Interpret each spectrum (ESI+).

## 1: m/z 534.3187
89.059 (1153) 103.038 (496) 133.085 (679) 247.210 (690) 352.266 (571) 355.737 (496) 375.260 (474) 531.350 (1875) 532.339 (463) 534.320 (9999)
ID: Ion formula C31H45NNaO5+; adduct and structure open. Another ion of the same compound would help confirm this. RT 6.3 min.

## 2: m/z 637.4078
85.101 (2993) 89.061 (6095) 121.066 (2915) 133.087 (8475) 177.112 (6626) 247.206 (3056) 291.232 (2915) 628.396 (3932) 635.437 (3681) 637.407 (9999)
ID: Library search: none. Formula: undetermined. Low-mass fragments fit 85.101 C6H13+. RT 6.2 min.

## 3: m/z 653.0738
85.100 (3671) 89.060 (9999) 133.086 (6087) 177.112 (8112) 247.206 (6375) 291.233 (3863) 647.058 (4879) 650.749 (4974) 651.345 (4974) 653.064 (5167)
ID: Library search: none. Formula: undetermined. Low-mass fragments fit 89.060 C4H9O2+, 85.100 C6H13+. Possible markers: 89.060 (polyethylene glycol unit). RT 6.1 min.

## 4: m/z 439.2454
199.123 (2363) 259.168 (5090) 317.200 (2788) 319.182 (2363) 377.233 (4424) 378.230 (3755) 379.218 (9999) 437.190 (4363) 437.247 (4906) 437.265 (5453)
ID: Ion formula probably C25H36NaO5+. RT 5.7 min.

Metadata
Organism: Homo sapiens
Acquired on: maXis impact HD
Material: stool (fecal swab)
Extract: 90% ethanol-water
Method: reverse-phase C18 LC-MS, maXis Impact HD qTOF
Dataset: American Gut Phase 1 - Metabolomics
